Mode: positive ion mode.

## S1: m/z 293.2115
strong (>30%): 79.0559 81.0716 93.0716 95.0508 105.0716 107.0508 107.0872 119.0873 125.0963 149.0963 [C10H13O+] 163.1120 [C11H15O+] 275.2010 [C18H27O2+] 293.2110 [C18H29O3+ precursor]
medium (5-30%): 121.1029 133.1013 [C10H13+] 137.0963 [C9H13O+] 147.1170 [C11H15+] 151.1119 [C10H15O+]
Composition C18H29O3+; not identified further. Class: Fatty Acyls. This scan alone may not settle the call. (p = 0.98). Retention time: 4.9 min.

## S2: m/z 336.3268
strong (>30%): 81.0701 [C6H9+] 95.0857 [C7H11+] 97.1013 [C7H13+] 164.1072 192.1385 290.2119 319.3002 [C22H39O+]
medium (5-30%): 83.0858 [C6H11+] 93.0700 [C7H9+] 99.0806 [C6H11O+] 107.0857 [C8H11+] 109.1013 [C8H13+] 121.1012 [C9H13+] 125.0963 135.0807 217.1439 301.2892 [C22H37+] 336.3259 [C22H42NO+ precursor]
Ion formula probably C22H42NO+. (p = 0.84). Retention time: 6.8 min.

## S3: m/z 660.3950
strong (>30%): 109.1013 [C8H13+] 125.0964 189.1120 [C9H17O4+] 227.1283 [C12H19O4+]
medium (5-30%): 81.0702 [C6H9+] 83.0494 [C5H7O+] 93.0699 [C7H9+] 95.0857 [C7H11+] 97.1014 [C7H13+] 107.0859 [C8H11+] 119.0858 [C9H11+] 121.1013 [C9H13+] 147.1167 [C11H15+] 163.1116 [C11H15O+] 191.1063 [C12H15O2+] 229.1440 [C12H21O4+] 399.2375 [C21H35O7+] 455.2623
Ion formula probably C33H58NO12+. (p = 0.56). Retention time: 5.6 min.

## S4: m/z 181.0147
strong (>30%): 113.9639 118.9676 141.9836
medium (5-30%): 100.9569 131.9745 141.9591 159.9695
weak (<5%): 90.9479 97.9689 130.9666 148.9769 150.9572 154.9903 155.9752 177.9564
Likely inorganic or metal-containing ion. (p = 0.80). Retention time: 9.8 min.

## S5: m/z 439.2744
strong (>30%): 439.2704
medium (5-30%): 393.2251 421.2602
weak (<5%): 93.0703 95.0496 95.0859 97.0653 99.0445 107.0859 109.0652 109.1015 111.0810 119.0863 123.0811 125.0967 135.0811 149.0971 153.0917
Low-mass fragments fit 153.0917 C9H13O2+, 119.0863 C9H11+, 111.0810 C7H11O+, 109.1015 C8H13+, 109.0652 C7H9O+, 107.0859 C8H11+, 99.0445 C5H7O2+, 97.0653 C6H9O+, 95.0859 C7H11+, 95.0496 C6H7O+, 93.0703 C7H9+. Retention time: 3.7 min.

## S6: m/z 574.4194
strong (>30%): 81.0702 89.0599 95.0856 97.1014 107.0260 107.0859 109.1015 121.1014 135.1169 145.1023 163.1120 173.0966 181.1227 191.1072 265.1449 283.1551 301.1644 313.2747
Low-mass fragments fit 163.1120 C11H15O+, 135.1169 C10H15+, 121.1014 C9H13+, 109.1015 C8H13+, 107.0859 C8H11+, 97.1014 C7H13+, 95.0856 C7H11+, 89.0599 C4H9O2+, 81.0702 C6H9+. Commonly read as 89.0599 (polyethylene glycol unit), though other structures fit. Retention time: 7.5 min.

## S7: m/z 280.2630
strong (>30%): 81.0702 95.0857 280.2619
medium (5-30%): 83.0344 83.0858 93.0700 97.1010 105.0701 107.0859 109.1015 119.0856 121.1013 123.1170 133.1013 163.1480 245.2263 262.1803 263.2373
Tentative formulas, best first: C18H34NO+ 0.50. Precursor loses NH3 to 263.2373, H2O + NH3 to 245.2263. Low-mass fragments fit 163.1480 C12H19+, 123.1170 C9H15+, 121.1013 C9H13+, 109.1015 C8H13+, 107.0859 C8H11+, 97.1010 C7H13+, 95.0857 C7H11+, 93.0700 C7H9+, 83.0858 C6H11+, 81.0702 C6H9+. Retention time: 5.7 min.

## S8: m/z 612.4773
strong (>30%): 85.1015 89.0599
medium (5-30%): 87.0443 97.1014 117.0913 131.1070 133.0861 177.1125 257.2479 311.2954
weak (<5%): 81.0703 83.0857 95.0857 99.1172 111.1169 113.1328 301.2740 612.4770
Tentative formulas, best first: C35H67NO5P+ 0.09. Low-mass fragments fit 133.0861 C6H13O3+, 131.1070 C7H15O2+, 117.0913 C6H13O2+, 97.1014 C7H13+, 89.0599 C4H9O2+, 87.0443 C4H7O2+, 85.1015 C6H13+. Commonly read as 89.0599 (polyethylene glycol unit), though other structures fit. Retention time: 7.5 min.

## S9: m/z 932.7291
strong (>30%): 85.1015 [C6H13+] 89.0600 [C4H9O2+]
medium (5-30%): 83.0857 [C6H11+] 87.0445 [C4H7O2+] 97.1013 [C7H13+] 99.1170 [C7H15+] 117.0913 [C6H13O2+] 131.1067 [C7H15O2+] 133.0864 [C6H13O3+] 177.1123 [C8H17O4+] 257.2480 [C16H33O2+] 311.2959 [C20H39O2+]
weak (<5%): 113.1326 175.1334 [C9H19O3+] 221.1359 321.2525 358.9814 661.2889
Ion formula probably C48H102NO15+. (p = 0.72). Retention time: 8.2 min.

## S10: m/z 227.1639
strong (>30%): 109.1013 [C8H13+] 123.0805 140.0469 151.1120 [C10H15O+] 155.0706 [C8H11O3+] 209.1539 [C13H21O2+]
medium (5-30%): 81.0701 [C6H9+] 93.0701 [C7H9+] 95.0493 [C6H7O+] 95.0856 [C7H11+] 99.0806 [C6H11O+] 107.0856 [C8H11+] 121.1014 [C9H13+] 123.0441 [C7H7O2+] 125.0964 133.1012 [C10H13+] 181.0498 191.1432 [C13H19O+]
Ion C13H23O3+, likely [M+H]+ of C13H22O3; structure open. (p = 0.86). Retention time: 3.8 min.
Chance of each structure for C13H22O3 [M+H]+: 6,6-dimethyl-2,5,10-undecanetrione, CC(=O)CCCC(C)(C)C(=O)CCC(C)=O 0.19; something else 0.81

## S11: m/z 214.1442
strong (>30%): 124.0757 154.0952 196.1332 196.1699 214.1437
Ion C11H20NO3+, likely [M+H]+ of C11H19NO3; structure open. Retention time: 1.7 min.

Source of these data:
Source given for the study: Homo sapiens
Mass spectrometer: Q Exactive
Material: surface swab
Setting: house
Extract: ethanol
Project: Homechem LCMS data
Keywords: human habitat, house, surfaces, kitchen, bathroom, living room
